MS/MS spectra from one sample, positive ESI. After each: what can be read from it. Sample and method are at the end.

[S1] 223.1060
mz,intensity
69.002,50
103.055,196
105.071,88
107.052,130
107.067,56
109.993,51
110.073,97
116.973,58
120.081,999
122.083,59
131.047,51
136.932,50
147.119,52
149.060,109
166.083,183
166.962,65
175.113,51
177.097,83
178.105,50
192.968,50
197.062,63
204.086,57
Ion formula probably C11H15N2O3+. Observed at 1.0 min.
Possible structures for C11H14N2O3 [M+H]+ (probability): Glycyl-phenylalanine, NCC(=O)NC(Cc1ccccc1)C(=O)O, p=0.38; other, p=0.62
Annotated peaks: 149.060 = C9H9O2+ (loss of C2H6N2O); 120.081 = C8H10N+ (loss of C3H5NO3); 103.055 = C8H7+ (loss of C3H8N2O3)

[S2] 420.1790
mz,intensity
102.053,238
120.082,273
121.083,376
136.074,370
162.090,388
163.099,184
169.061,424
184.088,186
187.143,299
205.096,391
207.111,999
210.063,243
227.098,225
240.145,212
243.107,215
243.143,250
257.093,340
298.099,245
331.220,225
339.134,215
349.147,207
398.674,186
Formula: undetermined. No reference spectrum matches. Observed at 1.5 min.

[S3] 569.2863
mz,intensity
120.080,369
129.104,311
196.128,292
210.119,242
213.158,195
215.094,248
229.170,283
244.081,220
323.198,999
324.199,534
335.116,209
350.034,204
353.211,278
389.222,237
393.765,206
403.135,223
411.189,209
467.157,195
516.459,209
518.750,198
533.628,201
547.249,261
Precursor loses C6H12O6 to 389.222. Small ions: 120.080 C8H10N+. Often a marker: 120.080 (phenylalanine immonium); isomers are possible. Formula: undetermined. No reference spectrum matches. Observed at 2.4 min.

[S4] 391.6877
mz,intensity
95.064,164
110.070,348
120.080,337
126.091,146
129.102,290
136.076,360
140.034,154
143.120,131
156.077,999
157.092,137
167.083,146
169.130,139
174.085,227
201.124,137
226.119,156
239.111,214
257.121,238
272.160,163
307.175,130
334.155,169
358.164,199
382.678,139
Small ions: 140.034 C6H6NO3+, 129.102 C6H13N2O+, 126.091 C7H12NO+, 120.080 C8H10N+. Often a marker: 120.080 (phenylalanine immonium); isomers are possible. Formula: undetermined. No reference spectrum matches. Observed at 2.8 min.

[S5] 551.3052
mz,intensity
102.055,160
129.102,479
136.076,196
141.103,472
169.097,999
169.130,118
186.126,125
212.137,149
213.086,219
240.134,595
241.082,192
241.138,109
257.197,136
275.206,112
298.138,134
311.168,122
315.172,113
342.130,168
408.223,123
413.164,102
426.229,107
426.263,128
Small ions: 141.103 C7H13N2O+, 102.055 C4H8NO2+. Formula: undetermined. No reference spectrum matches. Observed at 2.9 min.

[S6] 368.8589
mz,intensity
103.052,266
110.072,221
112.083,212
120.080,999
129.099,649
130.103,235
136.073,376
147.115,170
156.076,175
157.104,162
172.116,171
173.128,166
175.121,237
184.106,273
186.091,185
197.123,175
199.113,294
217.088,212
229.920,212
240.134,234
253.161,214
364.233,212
Small ions: 156.076 C6H10N3O2+, 120.080 C8H10N+. Often a marker: 120.080 (phenylalanine immonium); isomers are possible. Formula: undetermined. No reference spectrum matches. Observed at 3.0 min.

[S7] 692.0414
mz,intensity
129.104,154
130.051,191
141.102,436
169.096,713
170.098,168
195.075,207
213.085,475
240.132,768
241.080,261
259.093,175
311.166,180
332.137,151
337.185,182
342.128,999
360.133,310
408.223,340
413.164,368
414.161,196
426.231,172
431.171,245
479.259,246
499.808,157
Small ions: 141.102 C7H13N2O+. Formula: undetermined. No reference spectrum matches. Observed at 3.0 min.

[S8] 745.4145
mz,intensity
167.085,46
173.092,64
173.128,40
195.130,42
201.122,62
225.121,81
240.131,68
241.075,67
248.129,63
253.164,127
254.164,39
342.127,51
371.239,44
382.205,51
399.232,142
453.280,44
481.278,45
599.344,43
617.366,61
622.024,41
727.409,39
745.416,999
Ranked ion formulas (unconfirmed): C42H57N4O8+ (88% of fragment height). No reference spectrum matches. Observed at 3.1 min.

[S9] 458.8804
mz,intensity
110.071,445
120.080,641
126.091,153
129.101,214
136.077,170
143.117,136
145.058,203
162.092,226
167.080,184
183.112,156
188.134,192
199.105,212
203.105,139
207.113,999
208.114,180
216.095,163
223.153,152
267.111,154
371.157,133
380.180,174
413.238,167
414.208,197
Small ions: 126.091 C7H12NO+, 120.080 C8H10N+. Often a marker: 120.080 (phenylalanine immonium); isomers are possible. Formula: undetermined. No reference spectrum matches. Observed at 3.2 min.

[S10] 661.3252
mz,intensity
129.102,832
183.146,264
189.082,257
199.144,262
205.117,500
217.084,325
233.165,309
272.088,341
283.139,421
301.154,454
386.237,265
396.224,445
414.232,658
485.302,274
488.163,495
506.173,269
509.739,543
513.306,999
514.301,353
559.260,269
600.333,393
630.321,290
Formula: undetermined. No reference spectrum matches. Observed at 3.2 min.

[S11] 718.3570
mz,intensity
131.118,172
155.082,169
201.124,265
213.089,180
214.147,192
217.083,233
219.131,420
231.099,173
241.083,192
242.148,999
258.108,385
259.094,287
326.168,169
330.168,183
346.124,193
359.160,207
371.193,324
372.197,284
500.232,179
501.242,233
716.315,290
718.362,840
Small ions: 131.118 C6H15N2O+. Formula: undetermined. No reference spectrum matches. Observed at 3.3 min.

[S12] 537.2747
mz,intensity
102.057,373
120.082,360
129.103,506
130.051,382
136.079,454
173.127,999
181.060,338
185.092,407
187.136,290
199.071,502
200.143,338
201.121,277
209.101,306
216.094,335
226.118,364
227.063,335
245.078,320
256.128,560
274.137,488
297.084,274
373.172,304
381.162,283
Small ions: 129.103 C6H13N2O+. Formula: undetermined. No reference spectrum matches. Observed at 3.3 min.

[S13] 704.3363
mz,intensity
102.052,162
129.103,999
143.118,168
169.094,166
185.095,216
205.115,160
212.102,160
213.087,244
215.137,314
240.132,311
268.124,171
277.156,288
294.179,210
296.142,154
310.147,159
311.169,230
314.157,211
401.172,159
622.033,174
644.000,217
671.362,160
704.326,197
Small ions: 143.118 C7H15N2O+. Formula: undetermined. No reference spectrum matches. Observed at 3.4 min.

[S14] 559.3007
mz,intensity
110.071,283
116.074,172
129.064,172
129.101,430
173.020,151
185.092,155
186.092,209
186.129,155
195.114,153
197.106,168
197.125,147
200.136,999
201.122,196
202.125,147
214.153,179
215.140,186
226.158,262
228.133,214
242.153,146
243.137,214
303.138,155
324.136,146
Formula: undetermined. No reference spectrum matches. Observed at 3.6 min.

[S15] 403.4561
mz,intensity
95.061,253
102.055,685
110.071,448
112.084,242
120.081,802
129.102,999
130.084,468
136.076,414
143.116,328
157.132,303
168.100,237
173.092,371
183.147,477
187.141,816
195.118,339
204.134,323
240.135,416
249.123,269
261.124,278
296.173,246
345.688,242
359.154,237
Small ions: 136.076 C8H10NO+, 120.081 C8H10N+, 102.055 C4H8NO2+, 95.061 C5H7N2+. Often a marker: 136.076 (tyrosine immonium), 120.081 (phenylalanine immonium); isomers are possible. Formula: undetermined. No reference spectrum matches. Observed at 3.7 min.

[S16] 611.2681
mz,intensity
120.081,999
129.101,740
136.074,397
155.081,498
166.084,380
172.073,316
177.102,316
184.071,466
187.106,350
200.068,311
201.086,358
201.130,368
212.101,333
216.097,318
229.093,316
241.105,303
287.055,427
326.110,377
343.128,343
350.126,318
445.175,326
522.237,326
Small ions: 120.081 C8H10N+. Often a marker: 120.081 (phenylalanine immonium); isomers are possible. Formula: undetermined. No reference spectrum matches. Observed at 3.9 min.

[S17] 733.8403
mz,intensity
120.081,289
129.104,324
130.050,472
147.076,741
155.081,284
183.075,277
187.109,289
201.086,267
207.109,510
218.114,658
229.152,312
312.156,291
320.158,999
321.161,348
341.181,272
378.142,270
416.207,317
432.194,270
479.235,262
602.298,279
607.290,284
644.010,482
Small ions: 130.050 C5H8NO3+, 120.081 C8H10N+. Often a marker: 120.081 (phenylalanine immonium); isomers are possible. Formula: undetermined. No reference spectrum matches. Observed at 4.0 min.

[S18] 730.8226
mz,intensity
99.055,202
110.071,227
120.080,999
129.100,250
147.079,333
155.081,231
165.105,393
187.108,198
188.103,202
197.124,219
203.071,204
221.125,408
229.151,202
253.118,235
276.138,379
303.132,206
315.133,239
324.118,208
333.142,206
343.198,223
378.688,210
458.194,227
Small ions: 120.080 C8H10N+, 110.071 C5H8N3+, 99.055 C4H7N2O+. Often a marker: 120.080 (phenylalanine immonium), 110.071 (histidine immonium); isomers are possible. Formula: undetermined. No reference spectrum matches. Observed at 4.2 min.

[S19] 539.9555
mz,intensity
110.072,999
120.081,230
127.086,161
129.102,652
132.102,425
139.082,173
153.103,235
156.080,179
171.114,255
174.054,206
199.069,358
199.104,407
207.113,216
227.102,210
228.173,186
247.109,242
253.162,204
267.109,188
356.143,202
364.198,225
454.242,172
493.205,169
Small ions: 156.080 C11H10N+, 132.102 C6H14NO2+, 129.102 C6H13N2O+, 120.081 C8H10N+. Often a marker: 120.081 (phenylalanine immonium); isomers are possible. Formula: undetermined. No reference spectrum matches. Observed at 4.2 min.

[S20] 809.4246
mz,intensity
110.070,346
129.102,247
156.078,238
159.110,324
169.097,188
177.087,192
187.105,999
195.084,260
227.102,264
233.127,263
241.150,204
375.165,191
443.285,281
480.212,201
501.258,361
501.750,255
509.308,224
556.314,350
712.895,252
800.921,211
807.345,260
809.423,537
Small ions: 129.102 C6H13N2O+, 110.070 C5H8N3+. Often a marker: 110.070 (histidine immonium); isomers are possible. Formula: undetermined. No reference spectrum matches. Observed at 4.3 min.

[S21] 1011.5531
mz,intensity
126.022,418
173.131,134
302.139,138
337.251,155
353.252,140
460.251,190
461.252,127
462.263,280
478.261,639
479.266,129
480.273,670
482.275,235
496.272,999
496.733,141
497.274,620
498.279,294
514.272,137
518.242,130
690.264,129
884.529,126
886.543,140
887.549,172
Small ions: 173.131 C13H17+. Formula: undetermined. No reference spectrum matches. Observed at 5.3 min.

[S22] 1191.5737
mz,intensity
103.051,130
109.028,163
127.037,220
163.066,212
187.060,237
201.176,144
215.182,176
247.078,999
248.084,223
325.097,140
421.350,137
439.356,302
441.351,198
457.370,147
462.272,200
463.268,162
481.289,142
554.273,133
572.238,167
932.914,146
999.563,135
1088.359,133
Small ions: 109.028 C6H5O2+. Formula: undetermined. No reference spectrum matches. Observed at 5.6 min.

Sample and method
Source: Mus musculus
Acquired on: maXis
Preparation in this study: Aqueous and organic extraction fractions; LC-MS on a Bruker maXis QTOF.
Extract: aqueous
Title: Mouse dataset
Repository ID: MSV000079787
